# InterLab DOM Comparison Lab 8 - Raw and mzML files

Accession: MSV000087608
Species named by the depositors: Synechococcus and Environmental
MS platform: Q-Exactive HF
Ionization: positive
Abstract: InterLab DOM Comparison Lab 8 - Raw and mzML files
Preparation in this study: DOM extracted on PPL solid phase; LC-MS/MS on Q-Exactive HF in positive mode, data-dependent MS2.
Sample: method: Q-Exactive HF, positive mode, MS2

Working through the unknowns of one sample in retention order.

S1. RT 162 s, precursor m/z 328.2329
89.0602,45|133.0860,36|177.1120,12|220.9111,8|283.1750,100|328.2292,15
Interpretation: [M+NH4]+ of C14H30O7; best candidate, uncertain: CCOCCOCCOCCOCCOCCOCCO. Class: Organooxygen compounds.
Peaks: 89.0602: C4H9O2+; 133.0860: C6H13O3+; 177.1120: C8H17O4+; 283.1750: C12H27O7+ (C2H7N lost)
Chance of each structure for C14H30O7 [M+NH4]+: CCOCCOCCOCCOCCOCCOCCO: 0.60; other: 0.40

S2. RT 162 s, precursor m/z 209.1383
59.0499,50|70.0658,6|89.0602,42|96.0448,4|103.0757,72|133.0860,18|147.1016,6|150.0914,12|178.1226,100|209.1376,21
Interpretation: Composition C9H21O5+; not identified further. Class: Organooxygen compounds.
Peaks: 59.0499: C3H7O+; 89.0602: C4H9O2+; 103.0757: C5H11O2+; 133.0860: C6H13O3+ (C3H8O2 lost); 147.1016: C7H15O3+ (C2H6O2 lost); 209.1376: precursor

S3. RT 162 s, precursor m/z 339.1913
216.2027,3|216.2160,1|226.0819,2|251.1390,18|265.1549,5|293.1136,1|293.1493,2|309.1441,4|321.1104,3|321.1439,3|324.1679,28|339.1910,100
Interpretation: Ion formula probably C17H27N2O5+.
Peaks: 251.1390: C13H19N2O3+ (C4H8O2 lost); 265.1549: C14H21N2O3+ (C3H6O2 lost); 293.1493: C15H21N2O4+ (C2H6O lost); 309.1441: C15H21N2O5+ (C2H6 lost); 324.1679: C16H24N2O5+•; 339.1910: precursor

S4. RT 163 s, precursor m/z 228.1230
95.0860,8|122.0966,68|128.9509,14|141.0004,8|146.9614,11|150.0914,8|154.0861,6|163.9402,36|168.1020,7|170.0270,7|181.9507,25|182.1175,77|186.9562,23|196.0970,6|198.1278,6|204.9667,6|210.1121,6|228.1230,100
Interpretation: Likely formula C11H17NO4 ([M+H]+, ion C11H18NO4+). Class: Carboxylic acids and derivatives.
Peaks: 95.0860: C7H11+; 122.0966: C8H12N+; 150.0914: C9H12NO+ (C2H6O3 lost); 154.0861: C8H12NO2+ (C3H6O2 lost); 168.1020: C9H14NO2+ (C2H4O2 lost); 182.1175: C10H16NO2+ (CH2O2 lost); 196.0970: C10H14NO3+ (CH4O lost); 210.1121: C11H16NO3+ (H2O lost); 228.1230: precursor

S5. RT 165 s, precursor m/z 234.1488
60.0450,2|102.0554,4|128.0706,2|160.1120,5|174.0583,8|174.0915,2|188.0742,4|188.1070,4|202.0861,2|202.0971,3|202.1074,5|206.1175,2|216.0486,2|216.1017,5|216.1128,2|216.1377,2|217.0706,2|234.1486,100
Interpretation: Composition C14H20NO2+; not identified further.

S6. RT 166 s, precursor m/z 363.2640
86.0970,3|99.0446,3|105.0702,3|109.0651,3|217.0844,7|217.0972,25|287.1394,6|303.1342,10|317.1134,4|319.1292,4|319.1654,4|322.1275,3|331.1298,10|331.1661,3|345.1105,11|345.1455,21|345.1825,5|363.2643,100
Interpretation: Small ions: 109.0651 C7H9O+, 105.0702 C8H9+, 99.0446 C5H7O2+, 86.0970 C5H12N+. No confident formula. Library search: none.

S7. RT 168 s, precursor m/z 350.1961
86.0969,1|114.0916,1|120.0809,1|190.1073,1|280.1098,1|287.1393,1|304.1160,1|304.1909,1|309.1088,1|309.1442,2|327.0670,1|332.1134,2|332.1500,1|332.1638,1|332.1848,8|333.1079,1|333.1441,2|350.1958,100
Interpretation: Ion formula probably C19H28NO5+.

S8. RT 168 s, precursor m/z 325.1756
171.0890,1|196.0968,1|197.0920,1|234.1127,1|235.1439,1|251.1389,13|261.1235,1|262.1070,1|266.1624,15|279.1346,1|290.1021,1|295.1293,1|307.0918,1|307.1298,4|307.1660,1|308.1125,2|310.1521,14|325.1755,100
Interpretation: Likely formula C16H24N2O5 ([M+H]+, ion C16H25N2O5+).
Peaks: 196.0968: C10H14NO3+; 197.0920: C9H13N2O3+; 234.1127: C13H16NO3+ (C3H9NO2 lost); 235.1439: C13H19N2O2+ (C3H6O3 lost); 251.1389: C13H19N2O3+ (C3H6O2 lost); 261.1235: C14H17N2O3+ (C2H8O2 lost); 262.1070: C14H16NO4+ (C2H9NO lost); 266.1624: C14H22N2O3+•; 279.1346: C14H19N2O4+ (C2H6O lost); 295.1293: C14H19N2O5+ (C2H6 lost); 307.1660: C16H23N2O4+ (H2O lost); 310.1521: C15H22N2O5+•; 325.1755: precursor
Chance of each structure for C16H24N2O5 [M+H]+: COC1=C(NC2=CCCCC2)CC(O)(CO)CC1=NCC(=O)O (in silico): 0.15; other: 0.85

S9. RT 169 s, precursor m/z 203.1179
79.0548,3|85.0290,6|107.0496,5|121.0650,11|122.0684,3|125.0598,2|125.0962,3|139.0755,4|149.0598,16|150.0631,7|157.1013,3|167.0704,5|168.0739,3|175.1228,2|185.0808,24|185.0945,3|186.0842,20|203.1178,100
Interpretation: Small ions: 157.1013 C12H13+, 125.0962 C8H13O+, 121.0650 C8H9O+, 107.0496 C7H7O+, 79.0548 C6H7+. No confident formula. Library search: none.

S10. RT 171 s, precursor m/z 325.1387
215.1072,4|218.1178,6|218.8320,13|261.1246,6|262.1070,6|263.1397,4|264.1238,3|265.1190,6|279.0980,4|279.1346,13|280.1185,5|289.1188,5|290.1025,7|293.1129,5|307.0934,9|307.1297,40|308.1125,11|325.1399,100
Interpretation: Likely formula C15H20N2O6 ([M+H]+, ion C15H21N2O6+).
Peaks: 215.1072: C14H15O2+; 218.1178: C13H16NO2+; 261.1246: C14H17N2O3+ (CH2O2 + H2O lost); 262.1070: C14H16NO4+ (CH5NO2 lost); 263.1397: C14H19N2O3+ (CH2O3 lost); 264.1238: C14H18NO4+ (CH3NO2 lost); 265.1190: C13H17N2O4+ (C2H4O2 lost); 279.0980: C13H15N2O5+ (C2H6O lost); 279.1346: C14H19N2O4+ (CH2O2 lost); 280.1185: C14H18NO5+ (CH3NO lost); 289.1188: C15H17N2O4+ (2 H2O lost); 290.1025: C15H16NO5+ (H2O + NH3 lost); 293.1129: C14H17N2O5+ (CH4O lost); 307.1297: C15H19N2O5+ (H2O lost); 308.1125: C15H18NO6+ (NH3 lost); 325.1399: precursor

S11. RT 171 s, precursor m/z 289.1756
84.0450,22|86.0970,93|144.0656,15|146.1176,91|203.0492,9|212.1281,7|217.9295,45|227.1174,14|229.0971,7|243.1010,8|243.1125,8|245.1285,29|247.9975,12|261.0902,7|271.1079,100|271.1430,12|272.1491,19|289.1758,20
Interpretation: Ion formula probably C13H25N2O5+.
Peaks: 84.0450: C4H6NO+; 86.0970: C5H12N+; 144.0656: C6H10NO3+; 146.1176: C7H16NO2+; 212.1281: C11H18NO3+ (C2H7NO2 lost); 272.1491: C13H22NO5+ (NH3 lost); 289.1758: precursor

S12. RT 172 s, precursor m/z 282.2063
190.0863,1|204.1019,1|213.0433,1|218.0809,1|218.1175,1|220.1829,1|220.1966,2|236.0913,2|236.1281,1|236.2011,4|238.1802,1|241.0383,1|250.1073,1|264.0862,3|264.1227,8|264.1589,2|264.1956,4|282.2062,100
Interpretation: Ion formula probably C16H28NO3+. The call may need more than this one scan.

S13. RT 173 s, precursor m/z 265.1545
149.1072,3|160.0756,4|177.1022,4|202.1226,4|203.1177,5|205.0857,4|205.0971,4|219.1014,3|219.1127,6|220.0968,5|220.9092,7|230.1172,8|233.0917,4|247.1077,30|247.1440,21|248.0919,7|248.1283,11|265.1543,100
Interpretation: Ion formula probably C14H21N2O3+.
Peaks: 149.1072: C9H13N2+; 160.0756: C10H10NO+; 177.1022: C10H13N2O+ (C4H8O2 lost); 202.1226: C13H16NO+ (CH5NO2 lost); 203.1177: C12H15N2O+ (C2H6O2 lost); 205.0857: C12H13O3+ (C2H8N2 lost); 205.0971: C11H13N2O2+ (C3H8O lost); 219.1014: C13H15O3+ (CH6N2 lost); 219.1127: C12H15N2O2+ (C2H6O lost); 220.0968: C12H14NO3+ (C2H7N lost); 230.1172: C14H16NO2+ (H2O + NH3 lost); 247.1440: C14H19N2O2+ (H2O lost); 248.1283: C14H18NO3+ (NH3 lost); 265.1543: precursor

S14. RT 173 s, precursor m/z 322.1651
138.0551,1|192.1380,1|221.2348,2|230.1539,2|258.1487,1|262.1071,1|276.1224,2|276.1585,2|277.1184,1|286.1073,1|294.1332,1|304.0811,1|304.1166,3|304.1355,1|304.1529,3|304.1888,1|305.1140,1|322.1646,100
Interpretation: Ion formula probably C17H24NO5+.

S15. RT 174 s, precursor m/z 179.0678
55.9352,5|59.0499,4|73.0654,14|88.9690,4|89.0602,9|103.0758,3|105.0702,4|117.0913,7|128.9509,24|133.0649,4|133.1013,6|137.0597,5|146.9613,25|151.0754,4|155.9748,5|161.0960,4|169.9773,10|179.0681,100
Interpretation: Composition C8H12NaO3+; not identified further. This ion alone may not settle the call.

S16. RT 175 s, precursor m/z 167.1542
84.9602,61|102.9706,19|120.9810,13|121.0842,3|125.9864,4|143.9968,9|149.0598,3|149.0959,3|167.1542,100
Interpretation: Ion formula probably C10H19N2+. The call may need more than this one scan.

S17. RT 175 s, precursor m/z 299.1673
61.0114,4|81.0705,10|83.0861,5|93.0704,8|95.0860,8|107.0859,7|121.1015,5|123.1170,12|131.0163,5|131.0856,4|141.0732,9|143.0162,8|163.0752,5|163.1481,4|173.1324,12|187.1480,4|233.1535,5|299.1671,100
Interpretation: Ion formula probably C16H27O3S+. This scan alone may not settle the call.
Peaks: 61.0114: C2H5S+; 81.0705: C6H9+; 83.0861: C6H11+; 93.0704: C7H9+; 95.0860: C7H11+; 107.0859: C8H11+; 121.1015: C9H13+; 123.1170: C9H15+; 131.0163: C5H7O2S+; 131.0856: C10H11+; 141.0732: C8H13S+; 143.0162: C6H7O2S+; 163.0752: C10H11O2+; 163.1481: C12H19+; 173.1324: C13H17+; 187.1480: C14H19+; 233.1535: C15H21O2+ (CH6OS lost); 299.1671: precursor

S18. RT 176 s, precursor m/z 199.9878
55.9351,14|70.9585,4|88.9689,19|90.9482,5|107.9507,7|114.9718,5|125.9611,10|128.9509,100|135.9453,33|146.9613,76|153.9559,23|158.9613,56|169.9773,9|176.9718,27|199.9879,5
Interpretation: Likely inorganic or metal-containing ion.

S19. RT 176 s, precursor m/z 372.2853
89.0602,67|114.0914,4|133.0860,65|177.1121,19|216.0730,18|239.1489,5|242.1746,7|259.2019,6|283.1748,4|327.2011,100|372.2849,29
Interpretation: Ion formula probably C19H38N3O4+.
Peaks: 114.0914: C6H12NO+; 242.1746: C13H24NO3+; 259.2019: C13H27N2O3+; 372.2849: precursor

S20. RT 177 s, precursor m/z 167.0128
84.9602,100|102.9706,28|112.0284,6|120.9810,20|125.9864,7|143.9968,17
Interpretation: Likely inorganic or metal-containing ion.

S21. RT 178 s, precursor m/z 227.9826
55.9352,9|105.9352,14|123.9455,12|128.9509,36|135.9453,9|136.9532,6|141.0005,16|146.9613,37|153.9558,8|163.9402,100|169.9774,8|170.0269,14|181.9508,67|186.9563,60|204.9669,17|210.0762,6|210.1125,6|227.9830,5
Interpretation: Likely inorganic or metal-containing ion.

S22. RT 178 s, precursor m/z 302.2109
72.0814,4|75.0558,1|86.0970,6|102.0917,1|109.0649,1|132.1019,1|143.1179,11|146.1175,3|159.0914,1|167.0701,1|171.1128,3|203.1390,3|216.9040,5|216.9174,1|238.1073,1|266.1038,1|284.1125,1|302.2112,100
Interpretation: Ion formula probably C19H28NO2+. This scan alone may not settle the call.

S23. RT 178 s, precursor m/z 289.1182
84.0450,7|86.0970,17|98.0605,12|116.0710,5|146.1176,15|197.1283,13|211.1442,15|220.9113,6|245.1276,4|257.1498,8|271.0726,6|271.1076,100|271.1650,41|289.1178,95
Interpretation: Ion formula probably C15H17N2O4+.
Peaks: 84.0450: C4H6NO+; 86.0970: C5H12N+; 98.0605: C5H8NO+; 116.0710: C5H10NO2+; 271.1076: C15H15N2O3+ (H2O lost); 289.1178: precursor

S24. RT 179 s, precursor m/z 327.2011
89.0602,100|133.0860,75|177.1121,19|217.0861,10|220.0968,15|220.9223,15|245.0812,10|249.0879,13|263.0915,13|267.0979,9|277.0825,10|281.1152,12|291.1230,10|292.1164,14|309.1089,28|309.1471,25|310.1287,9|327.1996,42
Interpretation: [M+H]+ of C14H30O8; a weak lead is heptaethylene glycol, OCCOCCOCCOCCOCCOCCOCCO or something close to it.
Peaks: 89.0602: C4H9O2+; 133.0860: C6H13O3+; 177.1121: C8H17O4+; 327.1996: precursor
Chance of each structure for C14H30O8 [M+H]+: heptaethylene glycol, OCCOCCOCCOCCOCCOCCOCCO: 0.13; other: 0.87

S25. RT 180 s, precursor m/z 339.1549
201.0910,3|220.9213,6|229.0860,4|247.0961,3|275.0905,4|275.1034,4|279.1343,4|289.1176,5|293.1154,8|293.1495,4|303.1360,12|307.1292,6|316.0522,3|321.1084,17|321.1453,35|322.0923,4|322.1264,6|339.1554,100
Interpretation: Composition C16H23N2O6+; not identified further.
